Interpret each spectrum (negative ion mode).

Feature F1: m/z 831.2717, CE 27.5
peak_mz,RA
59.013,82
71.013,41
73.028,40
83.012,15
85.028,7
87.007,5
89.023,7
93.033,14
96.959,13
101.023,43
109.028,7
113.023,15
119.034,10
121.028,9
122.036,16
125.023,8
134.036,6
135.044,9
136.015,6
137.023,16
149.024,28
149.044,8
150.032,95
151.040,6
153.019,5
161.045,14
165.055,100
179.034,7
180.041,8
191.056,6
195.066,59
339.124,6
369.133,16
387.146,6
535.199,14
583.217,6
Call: By mass alone: 150.032 C6H4N3O2-, 122.036 C5H4N3O-. Formula: undetermined. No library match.

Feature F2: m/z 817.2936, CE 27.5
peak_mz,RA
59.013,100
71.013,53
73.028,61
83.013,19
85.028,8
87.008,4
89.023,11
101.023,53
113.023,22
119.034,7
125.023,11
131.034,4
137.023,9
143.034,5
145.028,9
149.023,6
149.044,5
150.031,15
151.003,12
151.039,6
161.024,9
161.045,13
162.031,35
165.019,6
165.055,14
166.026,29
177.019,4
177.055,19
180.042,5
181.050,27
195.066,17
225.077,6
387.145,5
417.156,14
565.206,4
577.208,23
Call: By mass alone: 166.026 C6H4N3O3-, 150.031 C6H4N3O2-. Formula: undetermined. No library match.

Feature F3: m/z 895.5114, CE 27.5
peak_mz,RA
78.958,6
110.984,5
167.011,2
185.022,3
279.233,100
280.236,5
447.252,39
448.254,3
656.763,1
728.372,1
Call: Best ion formula, uncertain: C44H81O14P2-. Confidence 0.60.
Annotated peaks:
- 279.233 C18H31O2-
- 447.252 C22H40O7P-

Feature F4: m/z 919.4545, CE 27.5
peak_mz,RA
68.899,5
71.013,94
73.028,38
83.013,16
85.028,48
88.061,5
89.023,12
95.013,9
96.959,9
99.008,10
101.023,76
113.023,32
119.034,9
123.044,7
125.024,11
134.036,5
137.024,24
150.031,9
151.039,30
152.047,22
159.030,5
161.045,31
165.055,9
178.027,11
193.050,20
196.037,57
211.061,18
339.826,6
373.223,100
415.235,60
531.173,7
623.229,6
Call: By mass alone: 152.047 C6H6N3O2-, 150.031 C6H4N3O2-. Formula: undetermined. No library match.

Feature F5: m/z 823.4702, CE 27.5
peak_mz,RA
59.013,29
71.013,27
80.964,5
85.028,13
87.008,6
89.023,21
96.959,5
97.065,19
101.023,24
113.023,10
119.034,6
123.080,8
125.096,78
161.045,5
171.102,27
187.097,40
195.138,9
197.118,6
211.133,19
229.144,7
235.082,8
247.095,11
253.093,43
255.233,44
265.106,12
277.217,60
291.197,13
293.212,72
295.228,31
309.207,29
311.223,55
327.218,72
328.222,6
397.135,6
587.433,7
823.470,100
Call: Best ion formula, uncertain: C40H71O17-. Confidence 0.56.
Annotated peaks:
- 187.097 C9H15O4-
- 197.118 C11H17O3-
- 235.082 C9H15O7-
- 253.093 C9H17O8-
- 255.233 C16H31O2-
- 277.217 C18H29O2-
- 291.197 C18H27O3-
- 293.212 C18H29O3-
- 295.228 C18H31O3-
- 309.207 C18H29O4-
- 311.223 C18H31O4-
- 327.218 C18H31O5-
- 823.470 C40H71O17- precursor

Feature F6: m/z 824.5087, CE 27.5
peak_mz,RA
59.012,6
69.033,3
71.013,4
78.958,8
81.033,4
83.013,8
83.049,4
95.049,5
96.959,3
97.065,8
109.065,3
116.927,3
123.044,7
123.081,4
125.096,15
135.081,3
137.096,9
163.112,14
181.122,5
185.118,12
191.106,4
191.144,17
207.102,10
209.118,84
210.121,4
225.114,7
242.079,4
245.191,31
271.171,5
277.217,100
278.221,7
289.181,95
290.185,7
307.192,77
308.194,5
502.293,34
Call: C44H75NO11P-; most likely C44H76NO11P as [M-H]-. No structure assigned. Class: Glycerophospholipids. Confidence 0.82.
Candidates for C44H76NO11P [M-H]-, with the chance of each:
- CCC=CCC=CCC=CCCCCCCCC(=O)OCC(COP(=O)([O-])OCC[N+](C)(C)C)OC(=O)CC=CCC1C(O)CC(O)C1C=CC(O)CCCCC, p=0.10
- CCC=CCC=CCC=CCCCCCCCC(=O)OC(COC(=O)CC=CCC1C(O)CC(O)C1C=CC(O)CCCCC)COP(=O)([O-])OCC[N+](C)(C)C, p=0.04
- none of these, p=0.86
Annotated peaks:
- 163.112 C11H15O-
- 185.118 C10H17O3-
- 191.144 C13H19O-
- 207.102 C12H15O3-
- 209.118 C12H17O3-
- 225.114 C12H17O4-
- 245.191 C17H25O-
- 271.171 C18H23O2-
- 277.217 C18H29O2-
- 289.181 C18H25O3-
- 307.192 C18H27O4-

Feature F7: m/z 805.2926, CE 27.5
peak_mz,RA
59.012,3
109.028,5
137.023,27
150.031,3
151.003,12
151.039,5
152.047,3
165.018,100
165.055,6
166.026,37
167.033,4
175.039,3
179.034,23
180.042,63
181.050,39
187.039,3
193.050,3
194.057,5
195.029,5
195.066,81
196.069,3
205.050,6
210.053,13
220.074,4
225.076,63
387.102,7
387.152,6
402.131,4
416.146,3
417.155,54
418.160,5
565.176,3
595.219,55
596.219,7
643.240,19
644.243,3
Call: Precursor loses C6H10O5 to 643.240. By mass alone: 166.026 C6H4N3O3-. Formula: undetermined. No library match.

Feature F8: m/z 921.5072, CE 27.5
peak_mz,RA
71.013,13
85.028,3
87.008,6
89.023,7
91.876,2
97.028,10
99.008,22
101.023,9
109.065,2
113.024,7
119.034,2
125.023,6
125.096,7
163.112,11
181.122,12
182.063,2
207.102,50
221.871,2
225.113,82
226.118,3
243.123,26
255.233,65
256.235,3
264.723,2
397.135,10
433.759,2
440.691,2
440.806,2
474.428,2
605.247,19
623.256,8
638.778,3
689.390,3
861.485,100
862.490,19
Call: Best ion formula, uncertain: C45H77O19-. Confidence 0.59.
Annotated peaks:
- 125.096 C8H13O-
- 207.102 C12H15O3-
- 225.113 C12H17O4-
- 255.233 C16H31O2-
- 397.135 C15H25O12-
- 605.247 C27H41O15-
- 623.256 C27H43O16-
- 861.485 C43H73O17- (loss of C2H4O2)

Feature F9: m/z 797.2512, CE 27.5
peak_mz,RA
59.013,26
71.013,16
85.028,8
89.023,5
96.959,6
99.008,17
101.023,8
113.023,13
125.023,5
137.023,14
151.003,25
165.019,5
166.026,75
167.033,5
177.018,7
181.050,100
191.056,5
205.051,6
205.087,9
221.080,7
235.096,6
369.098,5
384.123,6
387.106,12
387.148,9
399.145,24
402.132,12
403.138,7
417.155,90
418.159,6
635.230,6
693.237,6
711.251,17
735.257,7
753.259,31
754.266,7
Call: Precursor loses C3H2O3 to 711.251. By mass alone: 166.026 C6H4N3O3-. Formula: undetermined. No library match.

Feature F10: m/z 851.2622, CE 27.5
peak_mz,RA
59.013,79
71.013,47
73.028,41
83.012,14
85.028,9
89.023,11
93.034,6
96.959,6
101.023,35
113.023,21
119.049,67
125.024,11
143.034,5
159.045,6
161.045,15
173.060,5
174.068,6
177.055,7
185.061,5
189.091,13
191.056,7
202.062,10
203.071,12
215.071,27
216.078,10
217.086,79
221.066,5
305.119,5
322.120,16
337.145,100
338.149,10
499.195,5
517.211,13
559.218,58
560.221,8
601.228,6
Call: Best ion formula, uncertain: C40H43N4O17-. Confidence 0.57.
Annotated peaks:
- 113.023 C3H3N3O2-•
- 119.049 C6H5N3-•
- 125.024 C4H3N3O2-•
- 159.045 C10H7O2-
- 174.068 C9H8N3O-
- 177.055 C10H9O3-
- 185.061 C12H9O2-
- 189.091 C10H11N3O-•
- 191.056 C7H11O6-
- 202.062 C10H8N3O2-
- 203.071 C12H11O3-
- 215.071 C13H11O3-
- 216.078 C11H10N3O2-
- 217.086 C11H11N3O2-•
- 305.119 C20H17O3-
- 322.120 C18H16N3O3-
- 337.145 C21H21O4-
- 499.195 C22H31N2O11-
- 517.211 C28H29N4O6-

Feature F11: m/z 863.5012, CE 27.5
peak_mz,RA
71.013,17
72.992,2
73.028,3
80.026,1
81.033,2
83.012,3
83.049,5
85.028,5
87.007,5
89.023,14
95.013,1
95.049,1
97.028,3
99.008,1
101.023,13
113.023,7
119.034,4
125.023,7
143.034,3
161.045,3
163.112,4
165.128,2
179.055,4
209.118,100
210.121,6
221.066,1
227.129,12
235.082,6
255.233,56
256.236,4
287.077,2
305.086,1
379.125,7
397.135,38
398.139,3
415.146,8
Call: Best ion formula, uncertain: C43H75O17-.

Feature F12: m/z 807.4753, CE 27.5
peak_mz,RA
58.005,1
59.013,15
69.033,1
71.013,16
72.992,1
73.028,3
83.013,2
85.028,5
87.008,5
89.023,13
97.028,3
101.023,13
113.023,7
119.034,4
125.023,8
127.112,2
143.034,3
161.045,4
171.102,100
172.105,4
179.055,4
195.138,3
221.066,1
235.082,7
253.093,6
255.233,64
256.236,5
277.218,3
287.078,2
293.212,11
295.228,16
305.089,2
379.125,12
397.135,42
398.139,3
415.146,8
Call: C40H71O16-; most likely C40H72O16 as [M-H]-. No structure assigned.

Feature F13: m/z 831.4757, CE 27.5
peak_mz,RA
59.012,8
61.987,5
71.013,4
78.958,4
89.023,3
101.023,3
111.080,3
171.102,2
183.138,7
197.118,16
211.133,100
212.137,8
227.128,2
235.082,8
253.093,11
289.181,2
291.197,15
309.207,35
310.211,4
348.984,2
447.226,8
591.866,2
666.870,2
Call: Best ion formula, uncertain: C42H71O16-. Confidence 0.77.
Annotated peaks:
- 197.118 C11H17O3-
- 211.133 C12H19O3-
- 253.093 C9H17O8-
- 291.197 C18H27O3-
- 309.207 C18H29O4-
- 447.226 C21H35O10-

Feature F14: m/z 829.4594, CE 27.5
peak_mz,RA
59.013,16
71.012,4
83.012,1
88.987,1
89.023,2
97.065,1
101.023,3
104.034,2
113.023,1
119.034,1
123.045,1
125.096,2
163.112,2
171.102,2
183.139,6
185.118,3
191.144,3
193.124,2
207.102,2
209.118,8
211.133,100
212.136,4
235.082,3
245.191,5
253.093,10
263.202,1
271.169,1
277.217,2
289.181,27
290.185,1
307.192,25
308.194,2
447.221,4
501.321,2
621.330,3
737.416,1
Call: Best ion formula, uncertain: C42H69O16-. Confidence 0.61.
Annotated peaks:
- 183.139 C11H19O2-
- 209.118 C12H17O3-
- 211.133 C12H19O3-
- 245.191 C17H25O-
- 253.093 C9H17O8-
- 289.181 C18H25O3-
- 307.192 C18H27O4-

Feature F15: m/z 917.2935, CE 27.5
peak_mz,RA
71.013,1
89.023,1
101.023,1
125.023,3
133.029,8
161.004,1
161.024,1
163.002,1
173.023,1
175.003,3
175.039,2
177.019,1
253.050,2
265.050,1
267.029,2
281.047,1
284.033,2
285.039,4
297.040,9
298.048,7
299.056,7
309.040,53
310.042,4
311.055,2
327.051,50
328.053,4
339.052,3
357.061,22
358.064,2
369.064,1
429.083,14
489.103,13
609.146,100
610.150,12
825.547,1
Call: Best ion formula, uncertain: C40H53O24-. Confidence 0.83.
Annotated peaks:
- 297.040 C16H9O6-
- 299.056 C16H11O6-
- 309.040 C17H9O6-
- 327.051 C17H11O7-
- 429.083 C21H17O10-
- 609.146 C27H29O16-

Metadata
Species named by the depositors: Artocarpus heterophyllus
Acquired on: Q Exactive
Data set: Reference metabolome of Artocarpus heterophyllus, several tissues, redundant spectra removed
